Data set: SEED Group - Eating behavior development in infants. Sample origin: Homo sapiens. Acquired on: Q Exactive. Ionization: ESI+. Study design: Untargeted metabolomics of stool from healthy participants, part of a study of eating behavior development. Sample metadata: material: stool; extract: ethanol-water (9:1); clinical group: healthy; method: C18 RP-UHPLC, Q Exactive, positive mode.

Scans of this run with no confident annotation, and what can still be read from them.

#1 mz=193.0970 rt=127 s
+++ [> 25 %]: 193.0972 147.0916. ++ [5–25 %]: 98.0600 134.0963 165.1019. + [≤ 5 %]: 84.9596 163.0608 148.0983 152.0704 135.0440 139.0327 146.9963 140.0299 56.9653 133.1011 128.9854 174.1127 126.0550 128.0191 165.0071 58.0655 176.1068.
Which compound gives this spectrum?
C10H13N2O2+; most likely C10H12N2O2 as [M+H]+. No structure assigned. Confidence 0.79.
Annotated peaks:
- 98.0600 C5H8NO+ (loss of C5H5NO)
- 134.0963 C9H12N+ (loss of CHNO2)
- 135.0440 C8H7O2+ (loss of C2H6N2)
- 147.0916 C9H11N2+ (loss of CH2O2)
- 152.0704 C8H10NO2+ (loss of C2H3N)
- 165.1019 C9H13N2O+ (loss of CO)
- 193.0972 C10H13N2O2+ (precursor)

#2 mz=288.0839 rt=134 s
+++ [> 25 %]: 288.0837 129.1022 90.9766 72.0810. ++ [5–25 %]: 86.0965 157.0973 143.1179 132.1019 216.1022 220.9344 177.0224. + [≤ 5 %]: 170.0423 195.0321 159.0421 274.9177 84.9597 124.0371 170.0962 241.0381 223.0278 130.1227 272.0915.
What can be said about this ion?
Ion formula C13H15NNaO5+; adduct and structure open.

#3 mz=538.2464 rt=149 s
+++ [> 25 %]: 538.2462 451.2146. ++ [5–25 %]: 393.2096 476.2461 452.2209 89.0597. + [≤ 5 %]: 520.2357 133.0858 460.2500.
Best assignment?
Formula candidates: C27H40NO8S+ (score 0.56, explains 86%). Top candidate: [M+H]+ of C27H39NO8S. Under C27H40NO8S+: assigned ions: 520.2357 C27H38NO7S+, 476.2461 C26H38NO5S+, 460.2500 C26H38NO4S+, 451.2146 C24H35O6S+, 393.2096 C22H33O4S+.

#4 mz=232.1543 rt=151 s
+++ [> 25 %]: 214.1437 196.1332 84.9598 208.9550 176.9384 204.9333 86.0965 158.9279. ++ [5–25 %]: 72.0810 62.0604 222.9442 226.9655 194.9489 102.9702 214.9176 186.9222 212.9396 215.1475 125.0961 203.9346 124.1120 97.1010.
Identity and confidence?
Ion formula C11H22NO4+; adduct and structure open. Much of the strong signal is not assigned to this ion.

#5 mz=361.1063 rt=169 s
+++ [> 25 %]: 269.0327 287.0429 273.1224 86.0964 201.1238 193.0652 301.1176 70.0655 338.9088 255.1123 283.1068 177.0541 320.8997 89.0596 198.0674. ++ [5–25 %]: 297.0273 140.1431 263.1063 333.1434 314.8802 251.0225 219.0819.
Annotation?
Small ions: 140.1431 C9H18N+, 89.0596 C4H9O2+, 86.0964 C5H12N+, 70.0655 C4H8N+.

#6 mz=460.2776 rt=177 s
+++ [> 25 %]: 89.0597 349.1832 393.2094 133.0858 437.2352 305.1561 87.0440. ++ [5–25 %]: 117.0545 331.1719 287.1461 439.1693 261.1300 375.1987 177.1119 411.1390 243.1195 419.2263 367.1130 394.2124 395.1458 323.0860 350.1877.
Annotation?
Small ions: 117.0545 C5H9O3+, 89.0597 C4H9O2+, 87.0440 C4H7O2+.

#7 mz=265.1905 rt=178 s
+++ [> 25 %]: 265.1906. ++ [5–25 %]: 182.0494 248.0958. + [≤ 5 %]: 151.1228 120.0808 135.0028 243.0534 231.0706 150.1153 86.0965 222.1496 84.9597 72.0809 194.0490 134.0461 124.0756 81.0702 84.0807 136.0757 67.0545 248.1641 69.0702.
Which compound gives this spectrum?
Best ion formula, uncertain: C15H25N2O2+. This scan alone may not settle the call.

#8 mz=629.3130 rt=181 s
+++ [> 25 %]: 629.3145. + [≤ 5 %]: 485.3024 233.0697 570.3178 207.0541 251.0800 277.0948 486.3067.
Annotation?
Best ion formula, uncertain: C26H54KO14+. Another ion of the same compound would help confirm this.

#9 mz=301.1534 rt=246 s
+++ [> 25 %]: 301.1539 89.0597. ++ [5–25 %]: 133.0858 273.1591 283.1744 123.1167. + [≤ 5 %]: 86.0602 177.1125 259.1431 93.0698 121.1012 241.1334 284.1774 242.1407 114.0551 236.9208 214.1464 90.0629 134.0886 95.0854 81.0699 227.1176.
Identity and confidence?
Best ion formula, uncertain: C17H21N2O3+. This scan alone may not settle the call. Confidence 0.78.
Candidates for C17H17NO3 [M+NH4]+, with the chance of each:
- 0.30 Morphinone, CN1CCC23c4c5ccc(O)c4OC2C(=O)C=CC3C1C5
- 0.70 none of these
Annotated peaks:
- 81.0699 C6H9+
- 86.0602 C4H8NO+
- 93.0698 C7H9+
- 95.0854 C7H11+
- 114.0551 C5H8NO2+
- 121.1012 C9H13+
- 123.1167 C9H15+
- 227.1176 C14H15N2O+ (loss of C3H6O2)
- 241.1334 C15H17N2O+ (loss of C2H4O2)
- 259.1431 C15H19N2O2+ (loss of C2H2O)
- 273.1591 C16H21N2O2+ (loss of CO)
- 301.1539 C17H21N2O3+ (precursor)

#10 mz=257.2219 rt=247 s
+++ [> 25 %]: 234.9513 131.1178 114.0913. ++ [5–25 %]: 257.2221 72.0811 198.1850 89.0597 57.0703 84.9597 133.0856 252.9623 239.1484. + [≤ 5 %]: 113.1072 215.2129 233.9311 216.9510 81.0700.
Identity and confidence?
C14H29N2O2+; most likely C14H28N2O2 as [M+H]+. No structure assigned. Confidence 0.99.
Candidates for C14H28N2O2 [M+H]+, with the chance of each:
- 0.17 CCCCCCCC(=O)NCCCCNC(C)=O (in silico)
- 0.83 none of these
Annotated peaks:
- 57.0703 C4H9+
- 72.0811 C4H10N+
- 113.1072 C6H13N2+
- 114.0913 C6H12NO+
- 131.1178 C6H15N2O+
- 198.1850 C12H24NO+ (loss of C2H5NO)
- 257.2221 C14H29N2O2+ (precursor)

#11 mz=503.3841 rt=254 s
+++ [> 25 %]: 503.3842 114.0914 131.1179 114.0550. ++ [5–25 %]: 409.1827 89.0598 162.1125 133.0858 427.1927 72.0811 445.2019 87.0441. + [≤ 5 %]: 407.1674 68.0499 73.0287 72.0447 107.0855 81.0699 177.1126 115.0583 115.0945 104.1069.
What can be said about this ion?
Best ion formula, uncertain: C30H51N2O4+. Confidence 0.83.
Candidates, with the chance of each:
- 0.04 CC(=O)NCCCCNC(=O)CCC(C)C1CCC2C3C(O)C(O)C4CC(O)CCC4(C)C3CCC12C as [M+H-H2O]+ (in silico)
- 0.03 CC(=O)NCCCCNC(=O)CCC(C)C1CCC2C3C(O)CC4CC(=O)CCC4(C)C3CCC12C as [M+H]+ (in silico)
- 0.03 CC(=O)NCCCCNC(=O)CCC(C)C1CCC2C3CCC4CC(O)CCC4(C)C3CC(=O)C12C as [M+H]+ (in silico)
- 0.03 CC(=O)NCCCCNC(=O)CCC(C)C1CCC2C3C(=O)CC4CC(O)CCC4(C)C3CCC12C as [M+H]+ (in silico)
- 0.87 none of these
Annotated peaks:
- 68.0499 C4H6N+
- 72.0447 C3H6NO+
- 72.0811 C4H10N+
- 73.0287 C3H5O2+
- 81.0699 C6H9+
- 87.0441 C4H7O2+
- 107.0855 C8H11+
- 114.0550 C5H8NO2+
- 114.0914 C6H12NO+
- 131.1179 C6H15N2O+
- 162.1125 C7H16NO3+
- 503.3842 C30H51N2O4+ (precursor)

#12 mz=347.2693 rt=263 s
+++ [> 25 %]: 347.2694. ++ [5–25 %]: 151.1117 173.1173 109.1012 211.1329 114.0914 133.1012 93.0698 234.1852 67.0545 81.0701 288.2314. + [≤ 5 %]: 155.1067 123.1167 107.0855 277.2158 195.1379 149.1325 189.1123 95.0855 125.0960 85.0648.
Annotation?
Best ion formula, uncertain: C21H35N2O2+. Confidence 0.65.
Annotated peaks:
- 67.0545 C5H7+
- 81.0701 C6H9+
- 85.0648 C5H9O+
- 93.0698 C7H9+
- 95.0855 C7H11+
- 107.0855 C8H11+
- 109.1012 C8H13+
- 114.0914 C6H12NO+
- 123.1167 C9H15+
- 125.0960 C8H13O+
- 149.1325 C11H17+
- 151.1117 C10H15O+
- 155.1067 C9H15O2+
- 195.1379 C12H19O2+
- 234.1852 C15H24NO+
- 277.2158 C18H29O2+ (loss of C3H6N2)
- 288.2314 C19H30NO+ (loss of C2H5NO)
- 347.2694 C21H35N2O2+ (precursor)

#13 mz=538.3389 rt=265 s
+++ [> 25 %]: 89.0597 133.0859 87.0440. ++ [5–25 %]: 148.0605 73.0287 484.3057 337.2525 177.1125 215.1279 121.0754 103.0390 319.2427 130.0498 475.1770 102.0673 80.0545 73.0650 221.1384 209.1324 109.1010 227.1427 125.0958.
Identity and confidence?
Likely Glu-CA, CC(CCC(=O)NC(CCC(=O)O)C(=O)O)C1CCC2C3C(O)CC4CC(O)CCC4(C)C3CC(O)C12C or a close isomer (C29H47NO8, [M+H]+). Class: Steroids and steroid derivatives. Confidence 0.85.
Candidates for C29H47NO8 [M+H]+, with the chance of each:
- 0.20 Glu-CA, CC(CCC(=O)NC(CCC(=O)O)C(=O)O)C1CCC2C3C(O)CC4CC(O)CCC4(C)C3CC(O)C12C
- 0.80 none of these
Annotated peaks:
- 73.0287 C3H5O2+
- 73.0650 C4H9O+
- 87.0440 C4H7O2+
- 103.0390 C4H7O3+
- 109.1010 C8H13+
- 125.0958 C8H13O+
- 130.0498 C5H8NO3+
- 148.0605 C5H10NO4+
- 209.1324 C16H17+
- 215.1279 C11H19O4+
- 227.1427 C16H19O+
- 484.3057 C29H42NO5+ (loss of 3 H2O)

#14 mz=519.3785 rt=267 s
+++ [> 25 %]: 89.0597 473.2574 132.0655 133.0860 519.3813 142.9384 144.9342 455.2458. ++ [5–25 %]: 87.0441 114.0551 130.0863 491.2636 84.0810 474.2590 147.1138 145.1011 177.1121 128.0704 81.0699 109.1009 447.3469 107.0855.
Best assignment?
C30H51N2O5+; most likely C30H50N2O5 as [M+H]+. No structure assigned. This scan alone may not settle the call. Confidence 0.84.
Candidates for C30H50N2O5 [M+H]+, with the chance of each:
- 0.06 CC(CCC(=O)NC(CCCCN)C(=O)O)C1CCC2C3CCC4CC(O)CCC4(C)C3CC(=O)C12C (in silico)
- 0.03 CC(=CCC(=O)NC(CCCCN)C(=O)O)C1CCC2C3C(O)CC4CC(O)CCC4(C)C3CCC12C (in silico)
- 0.03 CC(CCC(=O)NC(CCCCN)C(=O)O)C12CCC3C4C(O)CC5CC(O)CCC5(C)C4CCC31C2
- 0.88 none of these
Annotated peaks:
- 81.0699 C6H9+
- 84.0810 C5H10N+
- 87.0441 C4H7O2+
- 107.0855 C8H11+
- 109.1009 C8H13+
- 114.0551 C5H8NO2+
- 128.0704 C6H10NO2+
- 130.0863 C6H12NO2+
- 132.0655 C5H10NO3+
- 145.1011 C11H13+
- 447.3469 C28H47O4+ (loss of C2H4N2O)
- 519.3813 C30H51N2O5+ (precursor)

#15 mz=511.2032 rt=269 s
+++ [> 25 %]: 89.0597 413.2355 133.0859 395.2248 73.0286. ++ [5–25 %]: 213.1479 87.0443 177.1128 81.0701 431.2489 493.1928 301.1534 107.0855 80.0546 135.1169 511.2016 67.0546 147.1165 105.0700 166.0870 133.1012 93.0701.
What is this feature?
Formula candidates: C23H35N4O5S2+ (score 0.12, explains 93%). Neutral losses: H2O to 493.1928. Small ions: 147.1165 C11H15+, 135.1169 C10H15+, 107.0855 C8H11+, 105.0700 C8H9+, 93.0701 C7H9+, 89.0597 C4H9O2+, 87.0443 C4H7O2+, 81.0701 C6H9+, 73.0286 C3H5O2+, 67.0546 C5H7+.

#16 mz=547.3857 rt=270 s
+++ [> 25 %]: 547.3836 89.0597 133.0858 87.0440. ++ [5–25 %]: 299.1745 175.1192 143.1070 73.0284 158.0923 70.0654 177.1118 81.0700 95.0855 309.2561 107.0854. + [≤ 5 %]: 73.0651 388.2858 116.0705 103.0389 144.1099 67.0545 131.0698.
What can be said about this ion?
C30H51N4O5+; most likely C30H50N4O5 as [M+H]+. No structure assigned. This scan alone may not settle the call. Confidence 0.76.
Annotated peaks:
- 67.0545 C5H7+
- 70.0654 C4H8N+
- 73.0284 C3H5O2+
- 73.0651 C4H9O+
- 81.0700 C6H9+
- 87.0440 C4H7O2+
- 95.0855 C7H11+
- 103.0389 C4H7O3+
- 107.0854 C8H11+
- 116.0705 C5H10NO2+
- 131.0698 C6H11O3+
- 143.1070 C8H15O2+
- 158.0923 C6H12N3O2+
- 175.1192 C6H15N4O2+
- 299.1745 C18H23N2O2+
- 388.2858 C24H38NO3+
- 547.3836 C30H51N4O5+ (precursor)

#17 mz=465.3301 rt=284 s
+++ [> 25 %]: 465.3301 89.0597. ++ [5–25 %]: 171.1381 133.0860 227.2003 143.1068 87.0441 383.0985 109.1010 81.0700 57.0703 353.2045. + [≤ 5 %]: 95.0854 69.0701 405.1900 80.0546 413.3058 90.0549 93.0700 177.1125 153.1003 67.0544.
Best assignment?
Best ion formula, uncertain: C26H45N2O5+. This scan alone may not settle the call. Confidence 0.54.
Candidates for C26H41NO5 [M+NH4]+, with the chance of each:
- 0.21 7-oxo-glycolithocholate, CC(CCC(=O)NCC(=O)O)C1CCC2C3C(=O)CC4CC(O)CCC4(C)C3CCC12C
- 0.79 none of these
Annotated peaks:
- 57.0703 C4H9+
- 67.0544 C5H7+
- 69.0701 C5H9+
- 81.0700 C6H9+
- 87.0441 C4H7O2+
- 90.0549 C3H8NO2+
- 93.0700 C7H9+
- 95.0854 C7H11+
- 109.1010 C8H13+
- 143.1068 C8H15O2+
- 171.1381 C10H19O2+
- 227.2003 C14H27O2+
- 465.3301 C26H45N2O5+ (precursor)

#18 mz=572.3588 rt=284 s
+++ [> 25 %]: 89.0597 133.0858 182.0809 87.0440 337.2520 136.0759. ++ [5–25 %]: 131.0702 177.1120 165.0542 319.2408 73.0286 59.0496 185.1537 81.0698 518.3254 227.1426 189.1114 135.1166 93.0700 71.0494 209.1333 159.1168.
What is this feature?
Likely Tyr-CA, CC(CCC(=O)NC(Cc1ccc(O)cc1)C(=O)O)C1CCC2C3C(O)CC4CC(O)CCC4(C)C3CC(O)C12C or a close isomer (C33H49NO7, [M+H]+). Confidence 0.90.
Candidates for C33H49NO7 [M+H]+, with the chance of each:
- 0.14 Tyr-CA, CC(CCC(=O)NC(Cc1ccc(O)cc1)C(=O)O)C1CCC2C3C(O)CC4CC(O)CCC4(C)C3CC(O)C12C
- 0.86 none of these
Annotated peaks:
- 59.0496 C3H7O+
- 71.0494 C4H7O+
- 73.0286 C3H5O2+
- 81.0698 C6H9+
- 87.0440 C4H7O2+
- 93.0700 C7H9+
- 131.0702 C6H11O3+
- 135.1166 C10H15+
- 136.0759 C8H10NO+
- 159.1168 C12H15+
- 165.0542 C9H9O3+
- 182.0809 C9H12NO3+
- 185.1537 C11H21O2+
- 189.1114 C9H17O4+
- 209.1333 C16H17+
- 227.1426 C16H19O+
- 319.2408 C24H31+
- 337.2520 C24H33O+
- 518.3254 C33H44NO4+ (loss of 3 H2O)

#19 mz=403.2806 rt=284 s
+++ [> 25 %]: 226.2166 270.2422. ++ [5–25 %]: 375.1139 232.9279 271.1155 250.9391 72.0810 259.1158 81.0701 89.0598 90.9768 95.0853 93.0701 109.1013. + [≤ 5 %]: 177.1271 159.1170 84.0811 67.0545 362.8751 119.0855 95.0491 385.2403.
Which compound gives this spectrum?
Best ion formula, uncertain: C20H39N2O6+. Confidence 0.59.
Candidates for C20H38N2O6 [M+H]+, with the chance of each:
- 0.48 CCCCCCCCCCCC(=O)NCCN(CCOCC(=O)O)CC(=O)O
- 0.52 none of these
Annotated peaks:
- 72.0810 C4H10N+
- 81.0701 C6H9+
- 84.0811 C5H10N+
- 89.0598 C4H9O2+
- 93.0701 C7H9+
- 95.0853 C7H11+
- 109.1013 C8H13+
- 159.1170 C12H15+
- 177.1271 C12H17O+
- 226.2166 C14H28NO+
- 270.2422 C16H32NO2+

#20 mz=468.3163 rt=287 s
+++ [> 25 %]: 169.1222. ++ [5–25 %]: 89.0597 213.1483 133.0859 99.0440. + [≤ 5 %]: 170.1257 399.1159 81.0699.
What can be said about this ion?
C22H46NO9+; most likely C22H42O9 as [M+NH4]+. No structure assigned. Confidence 0.81.
Annotated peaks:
- 81.0699 C6H9+
- 89.0597 C4H9O2+
- 99.0440 C5H7O2+
- 169.1222 C10H17O2+
- 213.1483 C12H21O3+

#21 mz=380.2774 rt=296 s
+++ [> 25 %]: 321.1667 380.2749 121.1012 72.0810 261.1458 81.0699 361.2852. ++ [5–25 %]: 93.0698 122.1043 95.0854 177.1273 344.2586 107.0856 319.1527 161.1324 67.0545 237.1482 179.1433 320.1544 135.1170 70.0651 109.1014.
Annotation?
Small ions: 161.1324 C12H17+, 135.1170 C10H15+, 121.1012 C9H13+, 109.1014 C8H13+, 107.0856 C8H11+, 95.0854 C7H11+, 93.0698 C7H9+, 81.0699 C6H9+, 72.0810 C4H10N+, 70.0651 C4H8N+, 67.0545 C5H7+.

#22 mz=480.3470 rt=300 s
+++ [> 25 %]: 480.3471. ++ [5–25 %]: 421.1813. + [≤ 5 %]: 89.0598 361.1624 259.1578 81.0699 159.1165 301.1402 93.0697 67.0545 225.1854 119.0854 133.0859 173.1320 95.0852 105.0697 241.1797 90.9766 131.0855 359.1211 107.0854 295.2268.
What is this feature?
Best ion formula, uncertain: C31H46NO3+. This scan alone may not settle the call. Confidence 0.86.
Annotated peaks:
- 67.0545 C5H7+
- 81.0699 C6H9+
- 93.0697 C7H9+
- 95.0852 C7H11+
- 105.0697 C8H9+
- 107.0854 C8H11+
- 119.0854 C9H11+
- 131.0855 C10H11+
- 159.1165 C12H15+
- 173.1320 C13H17+
- 225.1854 C14H25O2+
- 241.1797 C14H25O3+
- 295.2268 C18H31O3+
- 480.3471 C31H46NO3+ (precursor)
